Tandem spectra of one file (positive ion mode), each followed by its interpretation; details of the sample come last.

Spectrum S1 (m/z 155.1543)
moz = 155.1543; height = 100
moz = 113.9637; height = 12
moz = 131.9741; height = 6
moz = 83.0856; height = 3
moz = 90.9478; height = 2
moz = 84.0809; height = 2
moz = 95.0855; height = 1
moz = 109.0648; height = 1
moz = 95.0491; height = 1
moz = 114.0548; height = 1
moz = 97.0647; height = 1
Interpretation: The ion is C9H19N2+. A better scan would help confirm this. Elutes at 130 s.

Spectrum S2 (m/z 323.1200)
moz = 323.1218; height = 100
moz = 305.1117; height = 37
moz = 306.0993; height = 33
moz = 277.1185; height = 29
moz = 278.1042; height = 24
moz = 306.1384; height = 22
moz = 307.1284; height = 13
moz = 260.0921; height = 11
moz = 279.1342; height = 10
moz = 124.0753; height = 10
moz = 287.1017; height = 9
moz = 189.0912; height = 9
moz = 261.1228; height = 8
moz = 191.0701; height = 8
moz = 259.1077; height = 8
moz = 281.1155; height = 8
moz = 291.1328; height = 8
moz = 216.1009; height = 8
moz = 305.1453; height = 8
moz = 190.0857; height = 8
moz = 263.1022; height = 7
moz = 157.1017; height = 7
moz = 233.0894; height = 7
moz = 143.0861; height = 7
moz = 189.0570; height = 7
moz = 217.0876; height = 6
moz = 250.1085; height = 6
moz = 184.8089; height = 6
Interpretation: Small ions: 157.1017 C12H13+, 143.0861 C11H11+. Elutes at 130 s.

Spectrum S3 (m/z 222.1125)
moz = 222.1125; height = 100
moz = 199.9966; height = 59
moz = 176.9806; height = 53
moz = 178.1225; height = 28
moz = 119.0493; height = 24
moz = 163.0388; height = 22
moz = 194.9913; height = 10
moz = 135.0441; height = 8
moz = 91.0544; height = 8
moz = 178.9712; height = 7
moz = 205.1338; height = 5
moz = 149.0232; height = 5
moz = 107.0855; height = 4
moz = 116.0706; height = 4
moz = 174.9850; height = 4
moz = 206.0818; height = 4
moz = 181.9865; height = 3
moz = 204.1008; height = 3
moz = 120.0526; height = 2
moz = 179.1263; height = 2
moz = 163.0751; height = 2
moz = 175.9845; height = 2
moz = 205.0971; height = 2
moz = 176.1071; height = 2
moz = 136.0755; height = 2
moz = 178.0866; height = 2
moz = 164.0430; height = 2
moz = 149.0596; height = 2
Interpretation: The ion is C12H16NO3+. A better scan would help confirm this. Elutes at 130 s.

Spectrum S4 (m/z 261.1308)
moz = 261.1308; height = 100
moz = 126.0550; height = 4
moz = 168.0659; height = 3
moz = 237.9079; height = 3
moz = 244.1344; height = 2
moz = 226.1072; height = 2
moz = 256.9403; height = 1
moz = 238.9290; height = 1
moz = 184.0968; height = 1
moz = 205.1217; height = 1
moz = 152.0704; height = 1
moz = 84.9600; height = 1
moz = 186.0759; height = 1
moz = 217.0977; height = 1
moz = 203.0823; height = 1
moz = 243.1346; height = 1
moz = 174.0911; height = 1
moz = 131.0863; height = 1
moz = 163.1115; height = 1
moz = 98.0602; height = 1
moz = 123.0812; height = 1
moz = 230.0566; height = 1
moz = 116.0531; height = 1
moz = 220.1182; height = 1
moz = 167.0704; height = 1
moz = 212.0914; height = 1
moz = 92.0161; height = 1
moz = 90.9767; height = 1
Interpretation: The ion is C10H22NaO6+. This ion alone may not settle the call. Elutes at 131 s.

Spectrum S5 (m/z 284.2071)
moz = 239.1492; height = 100; annotation = C10H23O6+ (loss of C2H7N)
moz = 89.0598; height = 75; annotation = C4H9O2+ (loss of C8H21NO4)
moz = 133.0859; height = 60; annotation = C6H13O3+ (loss of C6H17NO3)
moz = 240.1535; height = 16
moz = 177.1122; height = 11
moz = 151.0962; height = 7; annotation = C6H15O4+ (loss of C6H15NO2)
moz = 267.0947; height = 4
moz = 195.1236; height = 4
moz = 239.1085; height = 3
moz = 221.0812; height = 3
moz = 267.1378; height = 3
moz = 266.1017; height = 3
moz = 134.0887; height = 3
moz = 260.9332; height = 3
moz = 98.0601; height = 3
moz = 267.1713; height = 2
moz = 112.0760; height = 2
moz = 128.0713; height = 2
moz = 107.0701; height = 2
moz = 95.0490; height = 2
moz = 249.1149; height = 2
moz = 119.0852; height = 2
moz = 187.0745; height = 2
moz = 81.0703; height = 2
moz = 203.0703; height = 2
moz = 220.8780; height = 2
moz = 85.0645; height = 2
moz = 123.0800; height = 2
Interpretation: Tentatively 3,6,9,12,15-Pentaoxaheptadecan-1-ol, CCOCCOCCOCCOCCOCCO (C12H26O6, [M+NH4]+). Elutes at 132 s.
Ranked candidates for C12H26O6 [M+NH4]+: 3,6,9,12,15-Pentaoxaheptadecan-1-ol, CCOCCOCCOCCOCCOCCO, p=0.53; other, p=0.47

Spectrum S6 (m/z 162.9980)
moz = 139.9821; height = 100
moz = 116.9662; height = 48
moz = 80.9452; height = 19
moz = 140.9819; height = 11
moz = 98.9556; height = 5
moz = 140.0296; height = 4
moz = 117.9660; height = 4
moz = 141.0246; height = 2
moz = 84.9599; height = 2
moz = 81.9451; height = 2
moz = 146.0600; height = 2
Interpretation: Reads as inorganic or metal-containing ion. Elutes at 133 s.

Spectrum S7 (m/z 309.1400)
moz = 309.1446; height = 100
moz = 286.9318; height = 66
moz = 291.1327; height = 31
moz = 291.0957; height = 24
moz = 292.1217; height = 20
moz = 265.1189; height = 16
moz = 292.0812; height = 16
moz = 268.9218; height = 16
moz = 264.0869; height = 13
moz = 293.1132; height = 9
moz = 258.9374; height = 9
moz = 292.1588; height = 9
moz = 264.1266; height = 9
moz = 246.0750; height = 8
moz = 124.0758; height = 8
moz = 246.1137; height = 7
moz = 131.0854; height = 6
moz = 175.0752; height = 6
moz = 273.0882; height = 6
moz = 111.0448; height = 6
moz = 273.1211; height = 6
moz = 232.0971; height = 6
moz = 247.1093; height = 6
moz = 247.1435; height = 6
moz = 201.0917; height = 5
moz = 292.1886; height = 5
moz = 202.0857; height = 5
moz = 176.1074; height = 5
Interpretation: Small ions: 131.0854 C10H11+. Elutes at 134 s.

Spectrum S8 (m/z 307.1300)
moz = 307.1281; height = 100; annotation = C15H19N2O5+ (precursor)
moz = 289.1175; height = 19; annotation = C15H17N2O4+ (loss of H2O)
moz = 290.1026; height = 12; annotation = C15H16NO5+ (loss of NH3)
moz = 262.1080; height = 6; annotation = C14H16NO4+ (loss of CH3NO)
moz = 290.0674; height = 5
moz = 290.1475; height = 5
moz = 261.1239; height = 4; annotation = C14H17N2O3+ (loss of CH2O2)
moz = 216.1014; height = 4; annotation = C13H14NO2+ (loss of C2H5NO3)
moz = 202.0851; height = 4; annotation = C12H12NO2+ (loss of C3H7NO3)
moz = 289.1522; height = 4
moz = 109.0652; height = 4; annotation = C7H9O+ (loss of C8H10N2O4)
moz = 125.0599; height = 4; annotation = C7H9O2+ (loss of C8H10N2O3)
moz = 138.0555; height = 4; annotation = C7H8NO2+ (loss of C8H11NO3)
moz = 241.3010; height = 4
moz = 291.1324; height = 4
moz = 291.0989; height = 3; annotation = C14H15N2O5+ (loss of CH4)
moz = 157.1012; height = 3; annotation = C12H13+ (loss of C3H6N2O5)
moz = 136.0759; height = 3; annotation = C8H10NO+ (loss of C7H9NO4)
moz = 173.0958; height = 3; annotation = C12H13O+ (loss of C3H6N2O4)
moz = 180.9523; height = 3
moz = 192.0628; height = 3
moz = 134.0599; height = 3; annotation = C8H8NO+ (loss of C7H11NO4)
moz = 289.0812; height = 3
moz = 293.7076; height = 3
moz = 162.0925; height = 3
moz = 83.0495; height = 3; annotation = C5H7O+
moz = 151.8687; height = 3
moz = 128.0478; height = 3
Interpretation: Tentative composition C15H19N2O5+. A better scan would help confirm this. Elutes at 135 s.

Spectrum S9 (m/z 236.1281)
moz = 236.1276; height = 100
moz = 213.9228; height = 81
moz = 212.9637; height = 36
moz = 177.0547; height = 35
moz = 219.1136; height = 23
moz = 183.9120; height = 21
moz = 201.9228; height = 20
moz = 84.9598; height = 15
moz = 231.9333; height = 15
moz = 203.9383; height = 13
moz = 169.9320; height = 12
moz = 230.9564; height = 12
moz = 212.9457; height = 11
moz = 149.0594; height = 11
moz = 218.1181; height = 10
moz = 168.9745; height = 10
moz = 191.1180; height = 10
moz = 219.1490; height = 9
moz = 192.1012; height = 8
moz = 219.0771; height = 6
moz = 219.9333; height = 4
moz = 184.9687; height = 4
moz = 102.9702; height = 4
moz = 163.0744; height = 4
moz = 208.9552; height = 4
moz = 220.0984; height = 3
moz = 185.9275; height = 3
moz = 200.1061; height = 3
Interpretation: Tentative composition C13H18NO3+. This spectrum alone may not be enough to confirm it. Some main peaks are unassigned, so the spectrum may be mixed. Elutes at 135 s.

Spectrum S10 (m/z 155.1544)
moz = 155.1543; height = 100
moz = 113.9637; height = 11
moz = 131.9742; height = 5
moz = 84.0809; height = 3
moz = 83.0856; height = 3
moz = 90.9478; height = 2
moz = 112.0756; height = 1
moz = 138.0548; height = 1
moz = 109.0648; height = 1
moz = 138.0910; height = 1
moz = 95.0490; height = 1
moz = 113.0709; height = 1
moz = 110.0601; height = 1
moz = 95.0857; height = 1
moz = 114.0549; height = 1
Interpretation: The ion is C9H19N2+. A better scan would help confirm this. Elutes at 136 s.

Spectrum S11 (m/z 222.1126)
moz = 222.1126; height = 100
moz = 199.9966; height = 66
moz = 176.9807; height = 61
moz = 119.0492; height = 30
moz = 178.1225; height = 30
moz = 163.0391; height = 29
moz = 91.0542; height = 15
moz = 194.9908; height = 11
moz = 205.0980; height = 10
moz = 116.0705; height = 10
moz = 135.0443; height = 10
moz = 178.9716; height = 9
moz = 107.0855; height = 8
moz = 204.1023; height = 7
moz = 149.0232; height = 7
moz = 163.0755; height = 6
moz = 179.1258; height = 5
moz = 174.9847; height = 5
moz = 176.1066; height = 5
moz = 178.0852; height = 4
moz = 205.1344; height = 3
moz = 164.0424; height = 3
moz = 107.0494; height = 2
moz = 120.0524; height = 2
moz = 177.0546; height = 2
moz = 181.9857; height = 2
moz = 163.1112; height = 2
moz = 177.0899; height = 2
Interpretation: The ion is C12H16NO3+. A better scan would help confirm this. Elutes at 136 s.

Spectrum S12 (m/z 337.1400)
moz = 337.1385; height = 100; annotation = C16H21N2O6+ (precursor)
moz = 319.1279; height = 50; annotation = C16H19N2O5+ (loss of H2O)
moz = 320.1169; height = 34
moz = 321.1086; height = 20; annotation = C15H17N2O6+ (loss of CH4)
moz = 320.0767; height = 19
moz = 301.1149; height = 17
moz = 302.1019; height = 10; annotation = C16H16NO5+ (loss of H2O + NH3)
moz = 314.9274; height = 9
moz = 291.1331; height = 9; annotation = C15H19N2O4+ (loss of CH2O2)
moz = 321.1440; height = 8
moz = 319.0922; height = 8
moz = 320.1869; height = 7
moz = 293.1135; height = 7; annotation = C14H17N2O5+ (loss of C2H4O)
moz = 171.0796; height = 7; annotation = C12H11O+ (loss of C4H10N2O5)
moz = 276.1213; height = 7
moz = 293.1476; height = 7
moz = 110.0601; height = 7; annotation = C6H8NO+
moz = 275.1018; height = 7; annotation = C14H15N2O4+ (loss of C2H6O2)
moz = 274.0725; height = 7; annotation = C14H12NO5+ (loss of C2H9NO)
moz = 274.1086; height = 6; annotation = C15H16NO4+ (loss of CH5NO2)
moz = 124.0759; height = 6; annotation = C7H10NO+
moz = 207.1135; height = 6; annotation = C11H15N2O2+ (loss of C5H6O4)
moz = 161.0596; height = 6; annotation = C10H9O2+ (loss of C6H12N2O4)
moz = 95.0486; height = 6; annotation = C6H7O+
moz = 291.0927; height = 6
moz = 99.0444; height = 6; annotation = C5H7O2+
moz = 275.1391; height = 6; annotation = C15H19N2O3+ (loss of CH2O3)
moz = 138.0552; height = 6; annotation = C7H8NO2+ (loss of C9H13NO4)
Interpretation: Tentative composition C16H21N2O6+. A better scan would help confirm this. Elutes at 137 s.

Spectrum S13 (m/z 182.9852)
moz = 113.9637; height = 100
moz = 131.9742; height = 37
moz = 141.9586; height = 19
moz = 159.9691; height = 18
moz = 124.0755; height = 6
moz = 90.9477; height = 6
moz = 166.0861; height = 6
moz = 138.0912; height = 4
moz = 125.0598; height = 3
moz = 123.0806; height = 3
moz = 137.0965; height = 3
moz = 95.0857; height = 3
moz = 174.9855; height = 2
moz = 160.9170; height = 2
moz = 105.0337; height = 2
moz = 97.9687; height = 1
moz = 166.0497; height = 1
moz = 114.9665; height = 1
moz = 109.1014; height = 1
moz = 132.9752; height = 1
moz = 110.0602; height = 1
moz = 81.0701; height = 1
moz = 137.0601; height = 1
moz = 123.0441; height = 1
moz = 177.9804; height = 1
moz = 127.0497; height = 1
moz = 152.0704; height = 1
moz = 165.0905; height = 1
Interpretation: Reads as inorganic or metal-containing ion. Elutes at 137 s.

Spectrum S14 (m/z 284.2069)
moz = 239.1490; height = 100; annotation = C10H23O6+ (loss of C2H7N)
moz = 89.0597; height = 60; annotation = C4H9O2+ (loss of C8H21NO4)
moz = 133.0859; height = 55; annotation = C6H13O3+ (loss of C6H17NO3)
moz = 240.1530; height = 14
moz = 177.1121; height = 10
moz = 134.0894; height = 5
moz = 267.1333; height = 5
moz = 151.0965; height = 4; annotation = C6H15O4+ (loss of C6H15NO2)
moz = 195.1224; height = 4; annotation = C8H19O5+ (loss of C4H11NO)
moz = 90.0633; height = 2
moz = 107.0700; height = 2
moz = 222.1128; height = 2
moz = 105.0701; height = 1
moz = 194.0814; height = 1
moz = 221.0801; height = 1
moz = 267.0992; height = 1
moz = 175.0759; height = 1
moz = 151.0758; height = 1
moz = 266.0998; height = 1
moz = 182.0814; height = 1
moz = 121.0645; height = 1
moz = 163.0753; height = 1
moz = 134.9835; height = 1
moz = 107.0494; height = 1
moz = 240.1305; height = 1
moz = 161.0965; height = 1
moz = 83.0494; height = 1
Interpretation: Tentatively 3,6,9,12,15-Pentaoxaheptadecan-1-ol, CCOCCOCCOCCOCCOCCO (C12H26O6, [M+NH4]+). Likely class: Organooxygen compounds. Elutes at 138 s.
Ranked candidates for C12H26O6 [M+NH4]+: 3,6,9,12,15-Pentaoxaheptadecan-1-ol, CCOCCOCCOCCOCCOCCO, p=0.54; other, p=0.46

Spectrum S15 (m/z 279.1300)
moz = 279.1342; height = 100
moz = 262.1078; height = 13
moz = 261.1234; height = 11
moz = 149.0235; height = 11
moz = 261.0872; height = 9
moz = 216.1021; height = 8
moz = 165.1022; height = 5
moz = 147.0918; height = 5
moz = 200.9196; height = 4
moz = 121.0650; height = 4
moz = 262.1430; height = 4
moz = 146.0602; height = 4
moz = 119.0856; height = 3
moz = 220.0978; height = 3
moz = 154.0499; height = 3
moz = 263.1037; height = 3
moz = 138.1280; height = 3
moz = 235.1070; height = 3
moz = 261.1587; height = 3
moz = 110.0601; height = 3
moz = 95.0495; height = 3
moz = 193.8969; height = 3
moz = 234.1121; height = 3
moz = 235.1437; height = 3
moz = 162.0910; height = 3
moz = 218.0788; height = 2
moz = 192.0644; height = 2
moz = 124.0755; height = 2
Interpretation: Small ions: 138.1280 C9H16N+, 119.0856 C9H11+, 95.0495 C6H7O+. Elutes at 139 s.

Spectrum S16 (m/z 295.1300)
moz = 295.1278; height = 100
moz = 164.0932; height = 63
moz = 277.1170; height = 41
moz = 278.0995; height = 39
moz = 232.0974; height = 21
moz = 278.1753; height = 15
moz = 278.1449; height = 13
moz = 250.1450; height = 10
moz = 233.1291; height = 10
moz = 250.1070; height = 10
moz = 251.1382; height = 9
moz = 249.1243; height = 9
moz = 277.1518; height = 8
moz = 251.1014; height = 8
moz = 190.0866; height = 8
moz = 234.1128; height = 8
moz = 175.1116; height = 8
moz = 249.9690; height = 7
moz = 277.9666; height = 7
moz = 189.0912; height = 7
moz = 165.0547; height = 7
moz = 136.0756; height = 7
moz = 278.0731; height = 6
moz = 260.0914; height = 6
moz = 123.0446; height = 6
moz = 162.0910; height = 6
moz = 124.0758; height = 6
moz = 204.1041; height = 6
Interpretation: Reads as calcium adduct ion (CaC11H24N2O3Na+). Elutes at 140 s.

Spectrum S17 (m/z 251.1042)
moz = 146.0601; height = 100; annotation = C9H8NO+ (loss of C3H7NO3)
moz = 234.1125; height = 30
moz = 88.0394; height = 25; annotation = C3H6NO2+ (loss of C9H9NO2)
moz = 104.1070; height = 16
moz = 147.0639; height = 14
moz = 251.1050; height = 12; annotation = C12H15N2O4+ (precursor)
moz = 233.1284; height = 8
moz = 210.9509; height = 6
moz = 222.9606; height = 5
moz = 234.1493; height = 4
moz = 216.1020; height = 4
moz = 215.0808; height = 4
moz = 228.9133; height = 3
moz = 84.9600; height = 2
moz = 207.1128; height = 2
moz = 107.0855; height = 2
moz = 193.0716; height = 2
moz = 223.1451; height = 2
moz = 188.0692; height = 2
moz = 233.0941; height = 2
moz = 206.1179; height = 2
moz = 91.0539; height = 1
moz = 206.0807; height = 1
moz = 208.9563; height = 1
moz = 136.0617; height = 1
moz = 89.0429; height = 1
moz = 215.1193; height = 1
moz = 132.1013; height = 1
Interpretation: Tentative composition C12H15N2O4+. Elutes at 142 s.

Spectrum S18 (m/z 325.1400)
moz = 325.1371; height = 100; annotation = C15H21N2O6+ (precursor)
moz = 307.1284; height = 57; annotation = C15H19N2O5+ (loss of H2O)
moz = 308.1137; height = 50; annotation = C15H18NO6+ (loss of NH3)
moz = 290.1029; height = 29; annotation = C15H16NO5+ (loss of H2O + NH3)
moz = 280.1184; height = 29; annotation = C14H18NO5+ (loss of CH3NO)
moz = 262.1074; height = 29; annotation = C14H16NO4+ (loss of CH5NO2)
moz = 281.1484; height = 27; annotation = C14H21N2O4+ (loss of CO2)
moz = 309.1076; height = 25; annotation = C14H17N2O6+ (loss of CH4)
moz = 124.0757; height = 19; annotation = C7H10NO+
moz = 308.0784; height = 13
moz = 307.0948; height = 13
moz = 264.1237; height = 10; annotation = C14H18NO4+ (loss of CH3NO2)
moz = 279.1343; height = 10; annotation = C14H19N2O4+ (loss of CH2O2)
moz = 201.0908; height = 10; annotation = C13H13O2+ (loss of C2H8N2O4)
moz = 189.0908; height = 10; annotation = C12H13O2+ (loss of C3H8N2O4)
moz = 301.8971; height = 10
moz = 121.0649; height = 9; annotation = C8H9O+
moz = 173.0961; height = 9; annotation = C12H13O+ (loss of C3H8N2O5)
moz = 307.1637; height = 9
moz = 110.0602; height = 8; annotation = C6H8NO+
moz = 309.1416; height = 8
moz = 143.0852; height = 8; annotation = C11H11+ (loss of C4H10N2O6)
moz = 289.1152; height = 7
moz = 246.1122; height = 7; annotation = C14H16NO3+ (loss of CH5NO3)
moz = 263.1378; height = 7; annotation = C14H19N2O3+ (loss of CH2O3)
moz = 152.0705; height = 7; annotation = C8H10NO2+ (loss of C7H11NO4)
moz = 163.0761; height = 7; annotation = C10H11O2+ (loss of C5H10N2O4)
moz = 191.0692; height = 7; annotation = C11H11O3+ (loss of C4H10N2O3)
Interpretation: Ion C15H21N2O6+, likely [M+H]+ of C15H20N2O6; structure open. Elutes at 142 s.

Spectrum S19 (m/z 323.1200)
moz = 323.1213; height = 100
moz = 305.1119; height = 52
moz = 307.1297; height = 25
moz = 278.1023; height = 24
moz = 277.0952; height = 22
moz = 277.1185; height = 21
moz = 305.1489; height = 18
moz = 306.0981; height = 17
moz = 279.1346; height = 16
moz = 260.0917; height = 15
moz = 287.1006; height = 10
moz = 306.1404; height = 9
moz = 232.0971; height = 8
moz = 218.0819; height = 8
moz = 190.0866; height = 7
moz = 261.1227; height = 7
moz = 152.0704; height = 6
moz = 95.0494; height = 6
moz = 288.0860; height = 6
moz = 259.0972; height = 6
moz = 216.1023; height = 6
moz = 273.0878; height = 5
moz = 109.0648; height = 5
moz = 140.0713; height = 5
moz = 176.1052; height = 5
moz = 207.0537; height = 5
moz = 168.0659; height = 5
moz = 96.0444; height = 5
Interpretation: Precursor loses 2 H2O to 287.1006. Small ions: 168.0659 C8H10NO3+, 140.0713 C7H10NO2+, 95.0494 C6H7O+. Elutes at 143 s.

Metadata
Source given for the study: environmental samples
Acquired on: Q Exactive
Preparation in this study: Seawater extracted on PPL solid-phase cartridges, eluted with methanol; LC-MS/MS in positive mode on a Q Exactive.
Extract: PPL solid-phase extraction
Material: seawater dissolved organic matter
Method: positive mode
Study: Marine DOM Hawaii K-Bay Survey
MassIVE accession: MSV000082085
